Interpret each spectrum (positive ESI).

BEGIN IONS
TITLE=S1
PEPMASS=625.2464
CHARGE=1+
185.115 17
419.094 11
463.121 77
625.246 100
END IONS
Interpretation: Best ion formula, uncertain: C28H42NaO14+. (p = 0.56). It comes off at 336 s.
Peak assignments: 185.115: C8H18NaO3+ | 419.094: C18H20NaO10+ | 463.121: C20H24NaO11+ | 625.246: precursor

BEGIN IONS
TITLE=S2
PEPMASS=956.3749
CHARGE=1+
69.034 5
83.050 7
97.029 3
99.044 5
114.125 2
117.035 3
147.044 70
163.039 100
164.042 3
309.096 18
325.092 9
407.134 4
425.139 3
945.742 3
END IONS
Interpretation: Low-mass fragments fit 83.050 C5H7O+, 69.034 C4H5O+. Formula: undetermined. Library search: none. It comes off at 335 s.

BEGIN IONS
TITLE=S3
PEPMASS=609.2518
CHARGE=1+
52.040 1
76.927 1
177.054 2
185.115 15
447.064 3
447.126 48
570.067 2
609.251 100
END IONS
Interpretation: Best ion formula, uncertain: C28H42NaO13+. (p = 0.65). It comes off at 340 s.
Peak assignments: 185.115: C8H18NaO3+ | 447.126: C20H24NaO10+ | 609.251: precursor

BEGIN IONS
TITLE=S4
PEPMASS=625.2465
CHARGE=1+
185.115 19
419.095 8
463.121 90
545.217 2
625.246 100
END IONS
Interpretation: Best ion formula, uncertain: C28H42NaO14+. (p = 0.56). It comes off at 337 s.
Peak assignments: 185.115: C8H18NaO3+ | 419.095: C18H20NaO10+ | 463.121: C20H24NaO11+ | 625.246: precursor

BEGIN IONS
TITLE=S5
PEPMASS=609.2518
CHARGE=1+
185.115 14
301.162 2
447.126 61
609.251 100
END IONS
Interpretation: Best ion formula, uncertain: C28H42NaO13+. (p = 0.52). It comes off at 345 s.
Peak assignments: 185.115: C8H18NaO3+ | 447.126: C20H24NaO10+ | 609.251: precursor

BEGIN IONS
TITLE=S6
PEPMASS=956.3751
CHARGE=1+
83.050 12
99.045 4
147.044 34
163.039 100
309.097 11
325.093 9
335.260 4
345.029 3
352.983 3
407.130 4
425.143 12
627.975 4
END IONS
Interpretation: Best ion formula, uncertain: C44H62NO22+. This ion alone may not settle the call. (p = 0.54). It comes off at 341 s.
Peak assignments: 83.050: C5H7O+ | 99.045: C5H7O2+ | 147.044: C9H7O2+ | 309.097: C15H17O7+ | 325.093: C15H17O8+ | 335.260: C21H35O3+ | 425.143: C20H25O10+

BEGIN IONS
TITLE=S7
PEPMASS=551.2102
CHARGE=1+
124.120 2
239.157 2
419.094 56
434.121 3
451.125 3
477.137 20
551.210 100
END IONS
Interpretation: Best ion formula, uncertain: C25H36NaO12+. (p = 0.78). It comes off at 344 s.
Peak assignments: 419.094: C18H20NaO10+ | 477.137: C21H26NaO11+ loss of C4H10O | 551.210: precursor

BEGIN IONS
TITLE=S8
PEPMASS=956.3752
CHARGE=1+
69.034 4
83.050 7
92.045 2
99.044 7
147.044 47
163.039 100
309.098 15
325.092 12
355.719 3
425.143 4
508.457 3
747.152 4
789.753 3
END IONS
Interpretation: Low-mass fragments fit 99.044 C5H7O2+, 83.050 C5H7O+. Formula: undetermined. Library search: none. It comes off at 336 s.

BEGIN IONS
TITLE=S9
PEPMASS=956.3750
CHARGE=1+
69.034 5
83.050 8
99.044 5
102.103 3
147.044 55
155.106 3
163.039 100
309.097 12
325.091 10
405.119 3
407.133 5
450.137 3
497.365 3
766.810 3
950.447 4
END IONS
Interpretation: Best ion formula, uncertain: C44H62NO22+. This ion alone may not settle the call. (p = 0.56). It comes off at 338 s.
Peak assignments: 69.034: C4H5O+ | 83.050: C5H7O+ | 99.044: C5H7O2+ | 147.044: C9H7O2+ | 309.097: C15H17O7+ | 325.091: C15H17O8+ | 407.133: C20H23O9+

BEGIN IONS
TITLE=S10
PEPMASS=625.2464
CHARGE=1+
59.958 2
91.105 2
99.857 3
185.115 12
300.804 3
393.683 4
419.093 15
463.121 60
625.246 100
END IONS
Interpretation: Best ion formula, uncertain: C28H42NaO14+. (p = 0.56). It comes off at 340 s.
Peak assignments: 185.115: C8H18NaO3+ | 419.093: C18H20NaO10+ | 463.121: C20H24NaO11+ | 625.246: precursor

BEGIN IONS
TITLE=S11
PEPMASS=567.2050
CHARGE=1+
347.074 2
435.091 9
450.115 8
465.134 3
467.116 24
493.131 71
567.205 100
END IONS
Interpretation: Formula candidates: C20H40O16P+ (score 0.47, explains 75%). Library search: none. It comes off at 344 s.

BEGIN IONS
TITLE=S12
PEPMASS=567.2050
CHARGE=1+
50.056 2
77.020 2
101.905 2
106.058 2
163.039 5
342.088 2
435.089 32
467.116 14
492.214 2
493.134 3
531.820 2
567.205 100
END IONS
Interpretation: Formula candidates: C31H35O8S+ (score 0.63, explains 71%). Top candidate: [M+H]+ of C31H34O8S. If C31H35O8S+: peaks explained: 493.134 C27H25O7S+, 467.116 C25H23O7S+, 435.089 C24H19O6S+. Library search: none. It comes off at 336 s.

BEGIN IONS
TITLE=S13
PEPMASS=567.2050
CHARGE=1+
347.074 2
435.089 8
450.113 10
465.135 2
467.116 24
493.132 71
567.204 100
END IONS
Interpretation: Formula candidates: C25H36NaO13+ (score 0.48, explains 100%); C22H35N2O15+ (score 0.14, explains 100%). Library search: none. It comes off at 345 s.

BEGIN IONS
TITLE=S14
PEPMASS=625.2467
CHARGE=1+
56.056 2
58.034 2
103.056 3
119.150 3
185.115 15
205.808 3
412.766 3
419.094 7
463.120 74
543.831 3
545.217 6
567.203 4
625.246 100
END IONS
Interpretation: Best ion formula, uncertain: C28H42NaO14+. (p = 0.56). It comes off at 338 s.
Peak assignments: 185.115: C8H18NaO3+ | 419.094: C18H20NaO10+ | 463.120: C20H24NaO11+ | 567.203: C25H36NaO13+ loss of C3H6O | 625.246: precursor

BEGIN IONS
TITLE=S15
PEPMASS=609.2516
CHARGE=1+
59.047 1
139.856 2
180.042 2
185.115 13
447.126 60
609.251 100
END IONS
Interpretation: Best ion formula, uncertain: C28H42NaO13+. (p = 0.54). It comes off at 339 s.
Peak assignments: 185.115: C8H18NaO3+ | 447.126: C20H24NaO10+ | 609.251: precursor

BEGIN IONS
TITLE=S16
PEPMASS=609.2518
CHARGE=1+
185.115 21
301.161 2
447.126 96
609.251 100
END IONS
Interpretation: Best ion formula, uncertain: C28H42NaO13+. (p = 0.52). It comes off at 344 s.
Peak assignments: 185.115: C8H18NaO3+ | 447.126: C20H24NaO10+ | 609.251: precursor

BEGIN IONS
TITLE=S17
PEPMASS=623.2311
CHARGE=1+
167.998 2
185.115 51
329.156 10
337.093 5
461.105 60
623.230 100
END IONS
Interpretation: Best ion formula, uncertain: C28H40NaO14+. (p = 0.56). It comes off at 346 s.
Peak assignments: 185.115: C8H18NaO3+ | 329.156: C14H26NaO7+ | 337.093: C16H17O8+ | 461.105: C20H22NaO11+ | 623.230: precursor

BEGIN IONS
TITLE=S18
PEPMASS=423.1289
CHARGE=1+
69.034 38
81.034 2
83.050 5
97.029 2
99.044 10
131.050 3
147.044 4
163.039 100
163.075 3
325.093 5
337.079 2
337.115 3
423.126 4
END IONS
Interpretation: Tentatively C=C(CCO)C(=O)OCC1OC(OC(=O)C=Cc2ccc(O)c(O)c2)C(O)C(O)C1O or a related isomer (C20H24O11, [M+H-H2O]+). (p = 0.51). It comes off at 337 s.
Peak assignments: 69.034: C4H5O+ | 83.050: C5H7O+ | 99.044: C5H7O2+ | 325.093: C15H17O8+ loss of C5H6O2 | 423.126: precursor
Possible structures for C20H24O11 [M+H-H2O]+ (probability): C=C(CCO)C(=O)OCC1OC(OC(=O)C=Cc2ccc(O)c(O)c2)C(O)C(O)C1O (41%) | none of these (59%)

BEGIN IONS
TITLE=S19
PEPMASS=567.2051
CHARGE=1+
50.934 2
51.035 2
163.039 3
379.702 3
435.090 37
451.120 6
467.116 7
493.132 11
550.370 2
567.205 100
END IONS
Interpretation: Formula candidates: C25H36NaO13+ (score 0.62, explains 74%). Top candidate: [M+Na]+ of C25H36O13. If C25H36NaO13+: fragments: 493.132 C21H26NaO12+, 467.116 C19H24NaO12+, 451.120 C19H24NaO11+, 435.090 C18H20NaO11+. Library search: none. It comes off at 343 s.

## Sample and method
Organism or sample type: Dicksonia antarctica
Instrument: Orbitrap Fusion
Material: leaf
Setting: botanical garden, adult live plants
Project: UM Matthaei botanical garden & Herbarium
Tags: Plant peptides
